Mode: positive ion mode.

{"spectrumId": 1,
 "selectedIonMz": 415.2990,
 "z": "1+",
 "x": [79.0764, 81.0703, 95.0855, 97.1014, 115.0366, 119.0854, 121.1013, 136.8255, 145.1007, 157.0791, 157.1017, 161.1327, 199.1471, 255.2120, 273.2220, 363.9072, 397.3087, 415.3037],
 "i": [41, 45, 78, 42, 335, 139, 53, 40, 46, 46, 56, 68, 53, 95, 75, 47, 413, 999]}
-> Small ions: 161.1327 C12H17+, 119.0854 C9H11+, 95.0855 C7H11+. tR 6.3 min.

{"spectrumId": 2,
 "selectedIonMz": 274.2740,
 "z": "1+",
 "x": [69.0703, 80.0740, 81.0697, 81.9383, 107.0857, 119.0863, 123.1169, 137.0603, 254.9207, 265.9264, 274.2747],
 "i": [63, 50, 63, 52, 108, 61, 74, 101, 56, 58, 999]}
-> Ion formula probably C16H36NO2+. tR 5.7 min.

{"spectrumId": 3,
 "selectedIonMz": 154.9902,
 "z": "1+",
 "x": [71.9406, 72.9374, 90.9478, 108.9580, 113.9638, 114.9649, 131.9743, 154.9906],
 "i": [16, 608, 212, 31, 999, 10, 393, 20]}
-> Likely inorganic or metal-containing ion. (p = 0.80). tR 6.0 min.

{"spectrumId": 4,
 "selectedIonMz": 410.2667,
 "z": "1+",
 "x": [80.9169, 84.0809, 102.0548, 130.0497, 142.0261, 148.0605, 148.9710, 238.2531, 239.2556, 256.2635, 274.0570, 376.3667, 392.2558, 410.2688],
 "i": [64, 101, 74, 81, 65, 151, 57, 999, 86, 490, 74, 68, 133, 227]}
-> Probably LPE O-14:1, C19H40NO6P, as [M+H]+. (p = 0.90). tR 5.7 min.

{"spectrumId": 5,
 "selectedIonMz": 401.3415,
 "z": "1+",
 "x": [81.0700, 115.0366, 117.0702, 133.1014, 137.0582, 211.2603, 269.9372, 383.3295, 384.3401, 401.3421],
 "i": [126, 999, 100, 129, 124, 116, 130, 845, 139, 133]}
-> Ion formula probably C27H45O2+. tR 6.0 min.

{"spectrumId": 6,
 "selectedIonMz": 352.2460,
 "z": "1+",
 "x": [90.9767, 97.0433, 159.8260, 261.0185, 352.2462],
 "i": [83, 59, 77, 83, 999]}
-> Ion formula probably C18H35NNaO4+. This scan alone may not settle the call. tR 6.5 min.

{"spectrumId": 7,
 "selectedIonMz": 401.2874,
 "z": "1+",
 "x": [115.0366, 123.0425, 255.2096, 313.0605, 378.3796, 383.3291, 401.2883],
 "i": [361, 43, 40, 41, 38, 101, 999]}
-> Likely formula C20H42O6 ([M+Na]+, ion C20H42NaO6+). (p = 0.82). tR 6.0 min.

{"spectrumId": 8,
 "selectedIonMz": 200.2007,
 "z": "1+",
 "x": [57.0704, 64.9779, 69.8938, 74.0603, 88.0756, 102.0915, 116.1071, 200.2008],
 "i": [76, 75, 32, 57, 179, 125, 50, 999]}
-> [M+H]+ of C12H25NO; probably Dodecanamide, CCCCCCCCCCCC(N)=O or a near isomer. (p = 0.79). tR 5.9 min.
Possible structures for C12H25NO [M+H]+ (probability): Dodecanamide, CCCCCCCCCCCC(N)=O: 0.79; other: 0.21

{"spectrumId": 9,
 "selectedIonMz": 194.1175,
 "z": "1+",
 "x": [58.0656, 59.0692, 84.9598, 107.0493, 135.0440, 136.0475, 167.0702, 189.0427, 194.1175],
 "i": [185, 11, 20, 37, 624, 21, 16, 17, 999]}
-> [M]+ of C11H16NO2; best candidate, uncertain: (4-carboxyphenyl)methyl-trimethylazanium, C[N+](C)(C)Cc1ccc(C(=O)O)cc1. (p = 0.58). tR 6.2 min.
Possible structures for C11H16NO2 [M]+ (probability): (4-carboxyphenyl)methyl-trimethylazanium, C[N+](C)(C)Cc1ccc(C(=O)O)cc1: 0.58; (3-carboxyphenyl)methyl-trimethylazanium, C[N+](C)(C)Cc1cccc(C(=O)O)c1: 0.06; other: 0.36

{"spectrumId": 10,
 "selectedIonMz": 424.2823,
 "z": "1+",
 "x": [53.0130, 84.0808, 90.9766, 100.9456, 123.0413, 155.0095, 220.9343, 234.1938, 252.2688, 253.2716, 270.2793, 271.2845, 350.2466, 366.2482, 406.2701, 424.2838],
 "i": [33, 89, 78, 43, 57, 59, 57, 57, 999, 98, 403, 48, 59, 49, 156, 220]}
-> Likely formula C20H42NO6P ([M+H]+, ion C20H43NO6P+). Class: Glycerophospholipids. (p = 0.89). tR 6.0 min.

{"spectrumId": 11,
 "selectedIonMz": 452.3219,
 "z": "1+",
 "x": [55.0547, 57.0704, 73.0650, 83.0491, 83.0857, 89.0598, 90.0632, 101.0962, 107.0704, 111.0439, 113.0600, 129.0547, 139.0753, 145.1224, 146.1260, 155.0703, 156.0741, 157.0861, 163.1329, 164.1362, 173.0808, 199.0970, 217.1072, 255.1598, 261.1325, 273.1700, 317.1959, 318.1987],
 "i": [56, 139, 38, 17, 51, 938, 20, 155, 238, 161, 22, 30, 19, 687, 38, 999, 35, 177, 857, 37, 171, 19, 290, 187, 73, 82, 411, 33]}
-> Likely Bis[2-(2-butoxyethoxy)ethyl] hexandioate, CCCCOCCOCCOC(=O)CCCCC(=O)OCCOCCOCCCC (C22H42O8, [M+NH4]+). (p = 0.71). tR 6.3 min.
Possible structures for C22H42O8 [M+NH4]+ (probability): Bis[2-(2-butoxyethoxy)ethyl] hexandioate, CCCCOCCOCCOC(=O)CCCCC(=O)OCCOCCOCCCC: 0.71; bis[2-(2-butoxyethoxy)ethyl] 2-propylpropanedioate, CCCCOCCOCCOC(=O)C(CCC)C(=O)OCCOCCOCCCC: 0.03; other: 0.26

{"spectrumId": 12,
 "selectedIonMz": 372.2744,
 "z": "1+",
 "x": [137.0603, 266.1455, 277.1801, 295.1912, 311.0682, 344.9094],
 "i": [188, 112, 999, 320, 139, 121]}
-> Ion formula probably C20H38NO5+. (p = 0.62). tR 5.8 min.

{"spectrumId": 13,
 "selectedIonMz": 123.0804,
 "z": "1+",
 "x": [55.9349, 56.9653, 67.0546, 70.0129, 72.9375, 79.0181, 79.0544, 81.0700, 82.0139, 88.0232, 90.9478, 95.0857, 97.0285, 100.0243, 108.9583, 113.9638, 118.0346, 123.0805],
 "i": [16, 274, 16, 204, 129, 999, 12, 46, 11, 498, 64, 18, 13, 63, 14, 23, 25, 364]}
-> Likely formula C8H10O ([M+H]+, ion C8H11O+). tR 6.4 min.

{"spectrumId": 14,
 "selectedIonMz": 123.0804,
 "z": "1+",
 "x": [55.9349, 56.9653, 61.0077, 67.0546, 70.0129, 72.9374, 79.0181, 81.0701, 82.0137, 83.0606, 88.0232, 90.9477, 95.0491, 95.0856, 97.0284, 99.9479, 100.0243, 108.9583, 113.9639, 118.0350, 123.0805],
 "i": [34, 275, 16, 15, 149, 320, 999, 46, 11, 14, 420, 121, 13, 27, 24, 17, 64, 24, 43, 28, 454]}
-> Likely formula C8H10O ([M+H]+, ion C8H11O+). tR 5.9 min.

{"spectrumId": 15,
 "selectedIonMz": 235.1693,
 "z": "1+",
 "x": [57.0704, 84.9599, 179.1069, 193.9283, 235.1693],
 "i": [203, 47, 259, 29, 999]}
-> Likely formula C15H22O2 ([M+H]+, ion C15H23O2+). (p = 0.88). tR 6.2 min.
Possible structures for C15H22O2 [M+H]+ (probability): 3,5-Ditert-butyl-4-hydroxybenzaldehyde, CC(C)(C)c1cc(C=O)cc(C(C)(C)C)c1O: 0.36; 3,5-Di-tert-butylsalicylaldehyde, CC(C)(C)c1cc(C=O)c(O)c(C(C)(C)C)c1: 0.09; 1-(4-butoxyphenyl)pentan-1-one, CCCCOc1ccc(C(=O)CCCC)cc1: 0.06; other: 0.49

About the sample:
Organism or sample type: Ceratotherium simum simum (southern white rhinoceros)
Mass spectrometer: Q Exactive
Preparation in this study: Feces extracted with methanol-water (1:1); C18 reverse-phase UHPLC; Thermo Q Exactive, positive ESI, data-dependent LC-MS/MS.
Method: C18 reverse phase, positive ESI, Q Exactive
Health: healthy
Extract: methanol-water (1:1)
Material: feces
Sex: female
Data set: SD Zoo - Rhino fecal samples 2019
Accession: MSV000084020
